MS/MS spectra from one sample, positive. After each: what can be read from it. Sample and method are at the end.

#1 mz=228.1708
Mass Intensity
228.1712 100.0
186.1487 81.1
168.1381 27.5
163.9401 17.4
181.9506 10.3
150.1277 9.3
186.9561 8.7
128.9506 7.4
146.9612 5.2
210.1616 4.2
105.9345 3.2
Best ion formula, uncertain: C11H22N3O2+. RT = 2.7 min.
Annotated peaks: 228.1712 C11H22N3O2+ precursor | 186.1487 C10H20NO2+ loss of CH2N2 | 168.1381 C10H18NO+ loss of CH4N2O | 150.1277 C10H16N+ loss of CH6N2O2

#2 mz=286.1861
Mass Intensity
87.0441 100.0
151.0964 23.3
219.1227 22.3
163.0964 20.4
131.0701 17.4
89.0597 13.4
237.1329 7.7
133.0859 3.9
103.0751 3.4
Likely formula C11H24O7 ([M+NH4]+, ion C11H28NO7+). Likely class: Organooxygen compounds. RT = 2.7 min.
Candidates for C11H24O7 [M+NH4]+, with the chance of each: COC(O)COCCOCCOCCOCCO 0.23 | other 0.77
Annotated peaks: 237.1329 C10H21O6+ loss of CH7NO | 219.1227 C10H19O5+ loss of CH9NO2 | 151.0964 C6H15O4+ loss of C5H13NO3 | 131.0701 C6H11O3+ loss of C5H17NO4 | 89.0597 C4H9O2+ loss of C7H19NO5 | 87.0441 C4H7O2+ loss of C7H21NO5

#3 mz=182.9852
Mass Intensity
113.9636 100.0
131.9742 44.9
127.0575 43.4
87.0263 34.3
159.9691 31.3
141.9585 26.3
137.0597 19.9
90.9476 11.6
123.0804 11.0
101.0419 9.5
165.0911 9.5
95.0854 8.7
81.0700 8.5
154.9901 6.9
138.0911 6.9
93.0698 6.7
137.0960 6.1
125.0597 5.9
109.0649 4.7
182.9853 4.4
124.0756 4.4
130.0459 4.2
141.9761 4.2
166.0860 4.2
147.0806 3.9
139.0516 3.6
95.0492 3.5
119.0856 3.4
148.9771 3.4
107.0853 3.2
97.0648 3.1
Probably not a sample metabolite as such: iron adduct ion, FeC5H7N2O2+. A better scan would help confirm this. RT = 2.7 min

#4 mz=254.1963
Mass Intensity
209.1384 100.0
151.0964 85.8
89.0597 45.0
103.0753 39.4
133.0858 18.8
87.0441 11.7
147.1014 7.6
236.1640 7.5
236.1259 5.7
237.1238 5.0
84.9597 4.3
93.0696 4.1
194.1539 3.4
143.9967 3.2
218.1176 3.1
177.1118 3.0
Best ion formula, uncertain: C11H28NO5+. Likely class: Organooxygen compounds. RT = 2.8 min.
Annotated peaks: 209.1384 C9H21O5+ loss of C2H7N | 151.0964 C6H15O4+ loss of C5H13NO | 133.0858 C6H13O3+ loss of C5H15NO2 | 103.0753 C5H11O2+ loss of C6H17NO3 | 93.0696 C7H9+ loss of C4H19NO5 | 89.0597 C4H9O2+ loss of C7H19NO3 | 87.0441 C4H7O2+ loss of C7H21NO3

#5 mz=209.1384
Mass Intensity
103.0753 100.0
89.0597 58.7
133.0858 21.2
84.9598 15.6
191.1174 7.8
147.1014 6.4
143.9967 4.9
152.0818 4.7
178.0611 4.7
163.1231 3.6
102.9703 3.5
Tentatively COCCOCCOCCOCCO (C9H20O5, [M+H]+). Likely class: Organooxygen compounds. A better scan would help confirm this. RT = 2.8 min.
Candidates for C9H20O5 [M+H]+, with the chance of each: COCCOCCOCCOCCO 0.67 | other 0.33
Annotated peaks: 147.1014 C7H15O3+ loss of C2H6O2 | 133.0858 C6H13O3+ loss of C3H8O2 | 103.0753 C5H11O2+ loss of C4H10O3 | 89.0597 C4H9O2+ loss of C5H12O3

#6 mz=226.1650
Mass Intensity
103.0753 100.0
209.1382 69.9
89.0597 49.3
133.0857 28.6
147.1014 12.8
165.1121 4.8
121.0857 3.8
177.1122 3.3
Likely COCCOCCOCCOCCO (C9H20O5, [M+NH4]+). Likely class: Organooxygen compounds. RT = 2.8 min.
Candidates for C9H20O5 [M+NH4]+, with the chance of each: COCCOCCOCCOCCO 0.81 | other 0.19
Annotated peaks: 209.1382 C9H21O5+ loss of NH3 | 165.1121 C7H17O4+ loss of C2H7NO | 147.1014 C7H15O3+ (*CCOCCOCCOC) | 133.0857 C6H13O3+ loss of C3H11NO2 | 103.0753 C5H11O2+ (*CCOCCOC) | 89.0597 C4H9O2+ loss of C5H15NO3

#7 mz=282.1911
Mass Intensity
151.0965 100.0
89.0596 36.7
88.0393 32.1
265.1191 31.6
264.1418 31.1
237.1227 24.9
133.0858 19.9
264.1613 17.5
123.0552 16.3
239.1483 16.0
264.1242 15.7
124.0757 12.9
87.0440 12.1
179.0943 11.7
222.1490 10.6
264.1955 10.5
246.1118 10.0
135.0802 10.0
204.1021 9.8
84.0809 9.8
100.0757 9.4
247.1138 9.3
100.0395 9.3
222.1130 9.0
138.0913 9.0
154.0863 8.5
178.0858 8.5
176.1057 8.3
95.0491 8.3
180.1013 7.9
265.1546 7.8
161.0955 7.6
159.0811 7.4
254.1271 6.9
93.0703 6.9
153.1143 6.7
Best ion formula, uncertain: C12H28NO6+. This ion alone may not settle the call. RT = 2.8 min.
Annotated peaks: 239.1483 C10H23O6+ loss of C2H5N | 180.1013 C10H14NO2+ loss of C2H14O4 | 154.0863 C8H12NO2+ loss of C4H16O4 | 151.0965 C6H15O4+ loss of C6H13NO2 | 138.0913 C8H12NO+ loss of C4H16O5 | 135.0802 C9H11O+ loss of C3H17NO5 | 133.0858 C6H13O3+ loss of C6H15NO3 | 124.0757 C7H10NO+ loss of C5H18O5 | 100.0757 C5H10NO+ loss of C7H18O5 | 100.0395 C4H6NO2+ loss of C8H22O4 | 95.0491 C6H7O+ loss of C6H21NO5 | 93.0703 C7H9+ loss of C5H19NO6 | 89.0596 C4H9O2+ loss of C8H19NO4 | 88.0393 C3H6NO2+ loss of C9H22O4 | 87.0440 C4H7O2+ loss of C8H21NO4 | 84.0809 C5H10N+ loss of C7H18O6

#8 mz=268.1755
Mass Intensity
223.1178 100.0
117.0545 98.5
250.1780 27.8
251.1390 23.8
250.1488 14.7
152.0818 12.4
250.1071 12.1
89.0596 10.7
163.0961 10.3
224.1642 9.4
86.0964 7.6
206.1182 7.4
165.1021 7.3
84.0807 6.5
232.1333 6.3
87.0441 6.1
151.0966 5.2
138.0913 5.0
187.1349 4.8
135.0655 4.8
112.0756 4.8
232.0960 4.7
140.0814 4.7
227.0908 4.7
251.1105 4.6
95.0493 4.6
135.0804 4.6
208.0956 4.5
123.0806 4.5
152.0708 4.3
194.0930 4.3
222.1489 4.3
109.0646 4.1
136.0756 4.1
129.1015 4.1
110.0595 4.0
Likely formula C11H22O6 ([M+NH4]+, ion C11H26NO6+). Likely class: Carboxylic acids and derivatives. A better scan would help confirm this. RT = 2.8 min.
Annotated peaks: 223.1178 C9H19O6+ loss of C2H7N | 163.0961 C7H15O4+ loss of C4H11NO2 | 152.0708 C8H10NO2+ loss of C3H16O4 | 151.0966 C6H15O4+ loss of C5H11NO2 | 135.0804 C9H11O+ loss of C2H15NO5 | 135.0655 C5H11O4+ loss of C6H15NO2 | 123.0806 C8H11O+ loss of C3H15NO5 | 117.0545 C5H9O3+ loss of C6H17NO3 | 109.0646 C7H9O+ loss of C4H17NO5 | 95.0493 C6H7O+ loss of C5H19NO5 | 89.0596 C4H9O2+ loss of C7H17NO4 | 87.0441 C4H7O2+ loss of C7H19NO4

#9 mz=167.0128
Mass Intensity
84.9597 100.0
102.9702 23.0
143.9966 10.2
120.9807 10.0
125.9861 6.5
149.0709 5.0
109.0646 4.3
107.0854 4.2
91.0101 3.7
Likely inorganic or metal-containing ion. RT = 2.8 min

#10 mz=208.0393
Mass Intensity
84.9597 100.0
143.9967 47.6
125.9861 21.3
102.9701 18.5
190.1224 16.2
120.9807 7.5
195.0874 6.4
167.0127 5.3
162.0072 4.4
Probably not a sample metabolite as such: calcium adduct ion, CaC7H10N3O2+. RT = 2.8 min

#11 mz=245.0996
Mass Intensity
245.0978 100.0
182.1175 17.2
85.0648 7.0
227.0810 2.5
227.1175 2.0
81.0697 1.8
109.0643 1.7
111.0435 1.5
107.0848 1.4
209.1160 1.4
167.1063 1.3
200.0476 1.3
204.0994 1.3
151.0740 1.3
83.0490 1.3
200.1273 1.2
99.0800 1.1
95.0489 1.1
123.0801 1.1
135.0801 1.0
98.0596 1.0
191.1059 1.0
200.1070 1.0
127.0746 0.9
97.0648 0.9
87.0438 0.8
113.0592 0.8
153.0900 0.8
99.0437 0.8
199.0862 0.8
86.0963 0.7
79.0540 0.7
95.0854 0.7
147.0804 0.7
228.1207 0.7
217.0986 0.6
By mass alone: 135.0801 C9H11O+, 111.0435 C6H7O2+, 109.0643 C7H9O+, 99.0800 C6H11O+, 98.0596 C5H8NO+, 95.0489 C6H7O+, 85.0648 C5H9O+, 83.0490 C5H7O+, 81.0697 C6H9+. RT = 2.8 min

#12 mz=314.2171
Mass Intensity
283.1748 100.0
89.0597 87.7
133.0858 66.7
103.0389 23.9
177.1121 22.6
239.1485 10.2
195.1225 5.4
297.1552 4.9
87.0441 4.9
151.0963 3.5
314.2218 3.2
Likely formula C13H28O7 ([M+NH4]+, ion C13H32NO7+). RT = 2.9 min.
Candidates for C13H28O7 [M+NH4]+, with the chance of each: hexaethylene glycol monomethyl ether, COCCOCCOCCOCCOCCOCCO 0.46 | other 0.54
Annotated peaks: 283.1748 C12H27O7+ loss of CH5N | 239.1485 C10H23O6+ loss of C3H9NO | 195.1225 C8H19O5+ loss of C5H13NO2 | 133.0858 C6H13O3+ loss of C7H19NO4 | 103.0389 C4H7O3+ | 89.0597 C4H9O2+ | 87.0441 C4H7O2+

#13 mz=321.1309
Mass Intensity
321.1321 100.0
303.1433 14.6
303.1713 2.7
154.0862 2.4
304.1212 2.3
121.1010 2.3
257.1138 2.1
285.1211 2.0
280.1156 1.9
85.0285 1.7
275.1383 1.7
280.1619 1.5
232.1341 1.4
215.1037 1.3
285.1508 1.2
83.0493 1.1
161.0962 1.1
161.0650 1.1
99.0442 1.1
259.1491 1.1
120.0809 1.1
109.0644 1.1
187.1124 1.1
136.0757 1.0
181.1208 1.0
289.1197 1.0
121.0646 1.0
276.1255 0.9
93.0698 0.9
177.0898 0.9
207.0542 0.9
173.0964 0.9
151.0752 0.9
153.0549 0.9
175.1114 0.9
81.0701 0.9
Composition C12H26KO7+; not identified further. This ion alone may not settle the call. RT = 2.9 min

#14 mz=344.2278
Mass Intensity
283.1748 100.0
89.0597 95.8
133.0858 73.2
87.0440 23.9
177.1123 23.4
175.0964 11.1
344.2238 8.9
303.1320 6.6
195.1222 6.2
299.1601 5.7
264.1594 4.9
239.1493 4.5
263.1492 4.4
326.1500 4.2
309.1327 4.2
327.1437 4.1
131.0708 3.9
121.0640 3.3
Likely heptaethylene glycol, OCCOCCOCCOCCOCCOCCOCCO (C14H30O8, [M+NH4]+). Likely class: Organooxygen compounds. RT = 3.0 min.
Candidates for C14H30O8 [M+NH4]+, with the chance of each: heptaethylene glycol, OCCOCCOCCOCCOCCOCCOCCO 0.78 | other 0.22
Annotated peaks: 344.2238 C14H34NO8+ precursor | 283.1748 C12H27O7+ (*OCCOCCOCCOCCOCCOCCO) | 263.1492 C12H23O6+ loss of C2H11NO2 | 239.1493 C10H23O6+ (*OCCOCCOCCOCCOCCO) | 195.1222 C8H19O5+ (*OCCOCCOCCOCCO) | 177.1123 C8H17O4+ (*CCOCCOCCOCCO) | 175.0964 C8H15O4+ loss of C6H19NO4 | 133.0858 C6H13O3+ (*CCOCCOCCO) | 89.0597 C4H9O2+ (*CCOCCO) | 87.0440 C4H7O2+

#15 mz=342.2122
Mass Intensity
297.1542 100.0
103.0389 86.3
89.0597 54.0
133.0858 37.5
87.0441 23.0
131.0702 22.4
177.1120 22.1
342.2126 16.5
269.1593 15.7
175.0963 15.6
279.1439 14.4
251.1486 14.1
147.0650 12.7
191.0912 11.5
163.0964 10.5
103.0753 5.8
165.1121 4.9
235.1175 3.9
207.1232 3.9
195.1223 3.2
[M+NH4]+ of C14H28O8; a weak lead is CCOC(=O)COCCOCCOCCOCCOCCO or something close to it. RT = 3.0 min.
Candidates for C14H28O8 [M+NH4]+, with the chance of each: CCOC(=O)COCCOCCOCCOCCOCCO 0.42 | other 0.58
Annotated peaks: 342.2126 C14H32NO8+ precursor | 297.1542 C12H25O8+ loss of C2H7N | 279.1439 C12H23O7+ loss of C2H9NO | 269.1593 C11H25O7+ loss of C3H7NO | 251.1486 C11H23O6+ loss of C3H9NO2 | 177.1120 C8H17O4+ loss of C6H15NO4 | 175.0963 C8H15O4+ loss of C6H17NO4 | 165.1121 C7H17O4+ loss of C7H15NO4 | 163.0964 C7H15O4+ loss of C7H17NO4 | 147.0650 C6H11O4+ loss of C8H21NO4 | 133.0858 C6H13O3+ | 131.0702 C6H11O3+ | 103.0753 C5H11O2+ | 103.0389 C4H7O3+ | 89.0597 C4H9O2+ | 87.0441 C4H7O2+

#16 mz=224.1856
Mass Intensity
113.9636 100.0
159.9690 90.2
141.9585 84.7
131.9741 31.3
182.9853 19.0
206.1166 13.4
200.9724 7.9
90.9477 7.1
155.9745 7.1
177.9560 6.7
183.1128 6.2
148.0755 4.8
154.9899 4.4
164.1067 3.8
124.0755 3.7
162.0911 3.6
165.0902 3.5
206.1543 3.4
Composition C10H26NO4+; not identified further. Some main peaks are unassigned, so the spectrum may be mixed. RT = 3.0 min

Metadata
Source given for the study: environmental samples
MS platform: Q Exactive
Preparation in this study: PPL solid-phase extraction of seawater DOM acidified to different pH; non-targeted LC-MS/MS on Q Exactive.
Setting: coastal pier, seawater
Treatment: sample pH 6 before extraction
Material: seawater dissolved organic matter
Extract: PPL solid-phase extraction at pH 6
Study: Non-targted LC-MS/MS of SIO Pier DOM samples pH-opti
Tags: DOM, non-targted metabolomics, San Diego, Ocean
MassIVE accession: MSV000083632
